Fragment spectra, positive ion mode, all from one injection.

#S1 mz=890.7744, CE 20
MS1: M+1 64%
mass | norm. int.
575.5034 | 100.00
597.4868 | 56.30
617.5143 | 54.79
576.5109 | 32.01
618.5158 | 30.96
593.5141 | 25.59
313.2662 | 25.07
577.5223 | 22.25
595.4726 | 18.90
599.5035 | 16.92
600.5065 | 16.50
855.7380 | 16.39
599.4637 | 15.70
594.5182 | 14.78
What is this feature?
Ion formula C55H104NO7+; adduct and structure open. This scan alone may not settle the call. Retention 7.7 min.

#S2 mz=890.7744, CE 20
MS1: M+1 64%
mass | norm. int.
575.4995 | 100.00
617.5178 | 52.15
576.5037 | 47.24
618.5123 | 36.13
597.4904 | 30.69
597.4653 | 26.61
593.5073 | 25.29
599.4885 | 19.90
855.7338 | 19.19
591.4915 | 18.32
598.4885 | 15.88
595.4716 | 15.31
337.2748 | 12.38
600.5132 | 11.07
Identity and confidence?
Ion formula C55H104NO7+; adduct and structure open. This scan alone may not settle the call. Retention 7.7 min.

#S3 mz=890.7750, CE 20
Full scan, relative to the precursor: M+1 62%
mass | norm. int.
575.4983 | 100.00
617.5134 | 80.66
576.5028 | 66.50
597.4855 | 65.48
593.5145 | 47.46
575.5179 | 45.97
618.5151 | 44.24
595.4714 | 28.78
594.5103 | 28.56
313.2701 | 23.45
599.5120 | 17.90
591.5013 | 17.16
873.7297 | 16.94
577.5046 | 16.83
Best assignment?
Ion formula C55H104NO7+; adduct and structure open. This scan alone may not settle the call. Retention 7.7 min.

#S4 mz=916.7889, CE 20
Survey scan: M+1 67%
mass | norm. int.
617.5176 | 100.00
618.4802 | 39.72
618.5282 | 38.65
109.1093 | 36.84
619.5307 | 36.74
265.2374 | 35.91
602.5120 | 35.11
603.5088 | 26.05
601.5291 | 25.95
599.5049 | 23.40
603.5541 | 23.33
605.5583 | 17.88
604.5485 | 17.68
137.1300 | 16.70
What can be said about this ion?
Ion formula probably C57H104NO7+. The selected precursor is its M+2 isotope peak. Retention 7.7 min.

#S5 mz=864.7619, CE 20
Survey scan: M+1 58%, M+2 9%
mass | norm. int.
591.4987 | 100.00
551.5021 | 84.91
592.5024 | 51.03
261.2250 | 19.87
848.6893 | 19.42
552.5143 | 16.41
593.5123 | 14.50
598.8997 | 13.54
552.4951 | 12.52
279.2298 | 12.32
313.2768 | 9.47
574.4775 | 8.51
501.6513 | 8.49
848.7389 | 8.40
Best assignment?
Ion formula probably C53H102NO7+. Retention 7.7 min.
Peak formulas, by exact mass: 593.5123 = C37H69O5+; 591.4987 = C37H67O5+; 551.5021 = C35H67O4+

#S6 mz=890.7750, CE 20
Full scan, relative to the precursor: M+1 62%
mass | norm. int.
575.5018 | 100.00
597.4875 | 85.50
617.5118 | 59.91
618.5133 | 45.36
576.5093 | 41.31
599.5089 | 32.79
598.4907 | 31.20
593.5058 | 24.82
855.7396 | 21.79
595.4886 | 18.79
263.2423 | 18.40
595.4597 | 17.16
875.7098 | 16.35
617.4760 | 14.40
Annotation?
Ion formula C55H104NO7+; adduct and structure open. This scan alone may not settle the call. Retention 7.7 min.

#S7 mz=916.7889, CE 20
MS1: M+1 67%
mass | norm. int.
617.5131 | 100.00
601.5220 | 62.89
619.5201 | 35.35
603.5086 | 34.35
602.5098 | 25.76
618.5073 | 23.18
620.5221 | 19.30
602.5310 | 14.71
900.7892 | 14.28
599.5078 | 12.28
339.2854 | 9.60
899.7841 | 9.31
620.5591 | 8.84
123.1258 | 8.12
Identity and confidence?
Ion formula probably C57H104NO7+. The selected precursor is its M+2 isotope peak. Retention 7.7 min.

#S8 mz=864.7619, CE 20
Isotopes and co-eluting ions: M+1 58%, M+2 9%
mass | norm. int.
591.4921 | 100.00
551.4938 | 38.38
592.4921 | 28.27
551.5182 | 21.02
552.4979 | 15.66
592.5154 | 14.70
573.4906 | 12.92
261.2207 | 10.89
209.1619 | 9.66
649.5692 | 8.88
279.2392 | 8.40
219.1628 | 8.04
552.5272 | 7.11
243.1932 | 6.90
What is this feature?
Ion formula probably C53H102NO7+. This scan alone may not settle the call. Some main peaks are unassigned, so the spectrum may be mixed. Retention 7.7 min.

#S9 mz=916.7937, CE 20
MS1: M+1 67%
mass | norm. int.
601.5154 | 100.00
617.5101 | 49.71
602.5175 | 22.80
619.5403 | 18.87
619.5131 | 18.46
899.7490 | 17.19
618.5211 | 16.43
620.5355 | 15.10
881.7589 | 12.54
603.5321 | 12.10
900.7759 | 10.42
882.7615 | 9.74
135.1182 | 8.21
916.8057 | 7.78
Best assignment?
Ion formula C57H106NO7+; adduct and structure open. This scan alone may not settle the call. Retention 7.7 min.

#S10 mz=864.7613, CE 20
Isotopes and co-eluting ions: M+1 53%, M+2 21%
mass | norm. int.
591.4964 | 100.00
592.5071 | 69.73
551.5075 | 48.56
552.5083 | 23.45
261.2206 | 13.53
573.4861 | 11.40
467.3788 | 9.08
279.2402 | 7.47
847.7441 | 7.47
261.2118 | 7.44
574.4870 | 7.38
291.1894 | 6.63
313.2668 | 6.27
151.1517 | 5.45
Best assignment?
Ion formula probably C53H102NO7+. Retention 7.7 min.
Peak formulas, by exact mass: 592.5071 = C37H68O5+•; 591.4964 = C37H67O5+; 261.2206 = C18H29O+

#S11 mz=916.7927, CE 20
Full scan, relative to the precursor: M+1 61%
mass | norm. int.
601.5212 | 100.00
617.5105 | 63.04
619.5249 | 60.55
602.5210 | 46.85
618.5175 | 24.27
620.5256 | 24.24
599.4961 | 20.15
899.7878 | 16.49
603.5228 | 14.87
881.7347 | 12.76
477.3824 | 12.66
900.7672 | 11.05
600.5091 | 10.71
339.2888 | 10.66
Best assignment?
Ion formula C57H106NO7+; adduct and structure open. This scan alone may not settle the call. Retention 7.7 min.

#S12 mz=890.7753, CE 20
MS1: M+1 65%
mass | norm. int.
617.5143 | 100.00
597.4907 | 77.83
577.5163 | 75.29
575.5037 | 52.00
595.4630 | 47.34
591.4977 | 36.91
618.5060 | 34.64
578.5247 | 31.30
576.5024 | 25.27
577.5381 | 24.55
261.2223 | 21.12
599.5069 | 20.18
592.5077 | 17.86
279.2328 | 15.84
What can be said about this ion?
Ion formula C55H104NO7+; adduct and structure open. Likely class: Glycerolipids. This scan alone may not settle the call. Retention 7.7 min.
Peak formulas, by exact mass: 618.5060 = C38H68NO5+; 617.5143 = C39H69O5+; 592.5077 = C37H68O5+•; 591.4977 = C37H67O5+; 577.5163 = C37H69O4+; 575.5037 = C37H67O4+; 279.2328 = C18H31O2+; 261.2223 = C18H29O+

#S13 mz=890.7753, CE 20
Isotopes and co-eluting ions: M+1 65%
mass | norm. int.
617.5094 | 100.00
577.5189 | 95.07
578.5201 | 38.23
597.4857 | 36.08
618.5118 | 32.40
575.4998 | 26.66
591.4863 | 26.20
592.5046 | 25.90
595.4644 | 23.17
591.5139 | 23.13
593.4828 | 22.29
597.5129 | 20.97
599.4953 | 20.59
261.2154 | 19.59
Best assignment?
Ion formula C55H104NO7+; adduct and structure open. This scan alone may not settle the call. Retention 7.7 min.

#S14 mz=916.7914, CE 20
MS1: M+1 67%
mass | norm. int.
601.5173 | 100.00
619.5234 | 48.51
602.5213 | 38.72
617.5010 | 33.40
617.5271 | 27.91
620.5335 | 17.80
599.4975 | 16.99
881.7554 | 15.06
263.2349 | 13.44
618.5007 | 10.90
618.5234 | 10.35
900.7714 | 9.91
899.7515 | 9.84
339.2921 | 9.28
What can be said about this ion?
Ion formula probably C57H106NO7+. This scan alone may not settle the call. Retention 7.7 min.

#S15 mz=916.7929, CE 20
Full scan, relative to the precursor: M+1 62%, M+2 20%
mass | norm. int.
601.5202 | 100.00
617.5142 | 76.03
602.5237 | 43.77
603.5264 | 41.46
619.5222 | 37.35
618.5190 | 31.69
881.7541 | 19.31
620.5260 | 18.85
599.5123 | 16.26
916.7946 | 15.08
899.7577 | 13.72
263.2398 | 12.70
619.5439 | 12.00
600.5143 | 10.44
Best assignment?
Ion formula probably C57H106NO7+. Retention 7.7 min.
Peak formulas, by exact mass: 916.7946 = precursor; 620.5260 = C38H70NO5+; 617.5142 = C39H69O5+; 601.5202 = C39H69O4+; 600.5143 = C39H68O4+•

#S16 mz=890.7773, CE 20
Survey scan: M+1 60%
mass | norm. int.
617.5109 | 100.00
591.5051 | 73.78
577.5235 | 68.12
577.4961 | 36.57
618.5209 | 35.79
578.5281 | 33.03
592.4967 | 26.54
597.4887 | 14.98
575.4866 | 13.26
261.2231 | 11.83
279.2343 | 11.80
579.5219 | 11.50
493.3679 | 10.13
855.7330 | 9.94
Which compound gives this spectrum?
Ion formula probably C55H104NO7+. Likely class: Glycerolipids. Retention 7.7 min.
Peak formulas, by exact mass: 618.5209 = C39H70O5+•; 617.5109 = C39H69O5+; 592.4967 = C36H66NO5+; 575.4866 = C33H67O7+

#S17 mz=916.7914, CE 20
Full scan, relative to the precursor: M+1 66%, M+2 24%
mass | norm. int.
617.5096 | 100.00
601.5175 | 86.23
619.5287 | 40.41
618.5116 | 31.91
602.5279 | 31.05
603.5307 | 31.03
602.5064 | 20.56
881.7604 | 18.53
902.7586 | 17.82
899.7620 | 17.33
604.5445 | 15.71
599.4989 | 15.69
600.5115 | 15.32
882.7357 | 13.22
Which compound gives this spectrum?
Ion formula C57H106NO7+; adduct and structure open. Retention 7.7 min.

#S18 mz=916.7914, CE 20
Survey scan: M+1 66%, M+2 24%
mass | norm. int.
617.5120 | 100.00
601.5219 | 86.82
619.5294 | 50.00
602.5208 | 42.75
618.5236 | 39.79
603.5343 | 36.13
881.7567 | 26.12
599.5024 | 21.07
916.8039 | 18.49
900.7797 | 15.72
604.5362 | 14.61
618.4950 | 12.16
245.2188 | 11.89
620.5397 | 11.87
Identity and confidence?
Ion formula probably C57H106NO7+. Retention 7.8 min.
Peak formulas, by exact mass: 916.8039 = precursor; 900.7797 = C57H104O7+•; 881.7567 = C57H101O6+ loss of H2O + NH3; 620.5397 = C39H72O5+•; 619.5294 = C39H71O5+; 618.5236 = C39H70O5+•; 617.5120 = C39H69O5+; 603.5343 = C39H71O4+; 601.5219 = C39H69O4+; 599.5024 = C39H67O4+

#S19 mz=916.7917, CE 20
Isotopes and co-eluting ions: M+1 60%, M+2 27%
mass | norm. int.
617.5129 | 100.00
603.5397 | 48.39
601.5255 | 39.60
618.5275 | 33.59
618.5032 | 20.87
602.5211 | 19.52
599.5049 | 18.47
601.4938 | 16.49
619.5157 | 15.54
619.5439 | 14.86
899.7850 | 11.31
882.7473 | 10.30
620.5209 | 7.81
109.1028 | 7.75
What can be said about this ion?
Ion formula probably C57H106NO7+. Likely class: Glycerolipids. Retention 7.8 min.
Peak formulas, by exact mass: 618.5275 = C35H72NO7+; 617.5129 = C39H69O5+; 599.5049 = C39H67O4+

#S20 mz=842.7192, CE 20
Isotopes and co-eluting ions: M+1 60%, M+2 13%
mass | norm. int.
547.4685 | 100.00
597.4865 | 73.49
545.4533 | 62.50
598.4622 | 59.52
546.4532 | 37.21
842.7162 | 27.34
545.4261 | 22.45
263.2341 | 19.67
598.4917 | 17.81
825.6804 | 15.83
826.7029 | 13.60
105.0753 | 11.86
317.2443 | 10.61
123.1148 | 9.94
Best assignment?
Ion formula probably C53H96NO6+. This scan alone may not settle the call. Retention 7.8 min.

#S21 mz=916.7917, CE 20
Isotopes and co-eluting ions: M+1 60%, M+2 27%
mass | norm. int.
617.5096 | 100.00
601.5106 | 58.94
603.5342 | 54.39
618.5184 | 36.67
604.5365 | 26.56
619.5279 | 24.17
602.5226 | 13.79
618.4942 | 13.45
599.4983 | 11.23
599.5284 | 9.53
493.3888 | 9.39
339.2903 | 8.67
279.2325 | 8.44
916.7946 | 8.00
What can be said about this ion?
Ion formula C57H106NO7+; adduct and structure open. This scan alone may not settle the call. Retention 7.8 min.

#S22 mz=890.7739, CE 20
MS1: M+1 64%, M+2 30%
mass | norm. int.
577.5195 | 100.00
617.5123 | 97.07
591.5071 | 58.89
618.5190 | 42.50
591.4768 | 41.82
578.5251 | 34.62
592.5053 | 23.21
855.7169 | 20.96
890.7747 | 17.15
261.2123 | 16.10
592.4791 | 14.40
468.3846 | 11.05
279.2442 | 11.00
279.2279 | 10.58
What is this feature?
No formula scored well. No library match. Retention 7.8 min.

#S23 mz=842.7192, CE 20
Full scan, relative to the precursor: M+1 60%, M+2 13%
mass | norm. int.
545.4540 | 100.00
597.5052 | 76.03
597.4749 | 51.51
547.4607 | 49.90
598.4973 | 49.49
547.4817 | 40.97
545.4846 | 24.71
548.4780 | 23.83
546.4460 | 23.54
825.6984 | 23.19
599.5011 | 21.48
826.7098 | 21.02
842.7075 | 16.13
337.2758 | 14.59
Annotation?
Ion formula probably C53H96NO6+. Retention 7.8 min.
Peak formulas, by exact mass: 825.6984 = C53H93O6+ loss of NH3; 598.4973 = C39H66O4+•; 597.4749 = C38H63NO4+•; 548.4780 = C35H64O4+•; 547.4607 = C34H61NO4+•; 545.4540 = C35H61O4+; 337.2758 = C24H35N+•

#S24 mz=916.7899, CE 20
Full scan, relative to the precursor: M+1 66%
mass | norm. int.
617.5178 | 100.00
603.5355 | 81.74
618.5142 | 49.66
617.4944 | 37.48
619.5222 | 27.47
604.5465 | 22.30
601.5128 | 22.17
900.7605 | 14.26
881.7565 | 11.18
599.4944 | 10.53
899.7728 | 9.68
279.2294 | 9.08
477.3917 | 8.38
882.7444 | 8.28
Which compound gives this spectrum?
Ion formula C57H106NO7+; adduct and structure open. This scan alone may not settle the call. Retention 7.8 min.

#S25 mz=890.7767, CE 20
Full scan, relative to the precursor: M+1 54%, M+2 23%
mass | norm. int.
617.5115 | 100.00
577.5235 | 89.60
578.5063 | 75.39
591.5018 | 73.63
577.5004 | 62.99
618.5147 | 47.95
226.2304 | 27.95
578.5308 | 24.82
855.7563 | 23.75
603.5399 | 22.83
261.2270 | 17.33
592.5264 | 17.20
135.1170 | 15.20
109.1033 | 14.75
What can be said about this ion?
Ion formula C55H104NO7+; adduct and structure open. This scan alone may not settle the call. Retention 7.8 min.

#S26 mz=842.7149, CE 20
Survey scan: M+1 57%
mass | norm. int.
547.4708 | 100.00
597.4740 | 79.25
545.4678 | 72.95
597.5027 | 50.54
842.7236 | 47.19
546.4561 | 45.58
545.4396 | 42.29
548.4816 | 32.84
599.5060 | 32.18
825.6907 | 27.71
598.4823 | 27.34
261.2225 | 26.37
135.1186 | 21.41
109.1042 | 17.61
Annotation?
Precursor loses NH3 to 825.6907. No formula scored well. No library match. Retention 7.8 min.

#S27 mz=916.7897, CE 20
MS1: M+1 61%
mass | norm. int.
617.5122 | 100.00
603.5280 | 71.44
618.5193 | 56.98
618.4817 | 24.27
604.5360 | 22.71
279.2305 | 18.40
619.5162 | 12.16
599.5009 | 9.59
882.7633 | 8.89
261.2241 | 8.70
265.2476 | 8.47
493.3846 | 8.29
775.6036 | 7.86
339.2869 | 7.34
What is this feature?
Ion formula probably C57H106NO7+. Retention 7.8 min.
Peak formulas, by exact mass: 619.5162 = C38H69NO5+•; 618.5193 = C39H70O5+•; 617.5122 = C39H69O5+; 599.5009 = C39H67O4+; 493.3846 = C37H49+; 279.2305 = C18H31O2+

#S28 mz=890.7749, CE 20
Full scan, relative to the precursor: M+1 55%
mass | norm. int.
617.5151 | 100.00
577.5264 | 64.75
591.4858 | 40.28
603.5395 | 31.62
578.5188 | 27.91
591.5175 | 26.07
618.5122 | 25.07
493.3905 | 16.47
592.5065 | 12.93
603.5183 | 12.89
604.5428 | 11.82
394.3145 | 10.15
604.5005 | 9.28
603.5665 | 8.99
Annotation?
Ion formula probably C55H104NO7+. This scan alone may not settle the call. Retention 7.8 min.
Peak formulas, by exact mass: 618.5122 = C38H68NO5+; 617.5151 = C39H69O5+; 603.5183 = C35H71O7+; 592.5065 = C37H68O5+•; 591.5175 = C34H71O7+; 591.4858 = C36H65NO5+•; 493.3905 = C30H53O5+; 394.3145 = C20H44NO6+

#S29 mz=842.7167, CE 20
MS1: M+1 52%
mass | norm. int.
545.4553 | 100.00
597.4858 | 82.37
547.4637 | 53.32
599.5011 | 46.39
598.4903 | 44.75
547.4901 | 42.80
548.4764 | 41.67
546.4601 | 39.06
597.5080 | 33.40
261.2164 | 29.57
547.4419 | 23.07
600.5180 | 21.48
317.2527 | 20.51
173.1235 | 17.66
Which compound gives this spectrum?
No formula scored well. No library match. Retention 7.8 min.

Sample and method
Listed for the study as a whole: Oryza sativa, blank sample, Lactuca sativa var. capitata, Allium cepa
Acquired on: Waters Xevo G2 Q-Tof
Run details: tissue: caryopsis; organism: Oryza sativa; cultivar: Koshihikari
Dataset: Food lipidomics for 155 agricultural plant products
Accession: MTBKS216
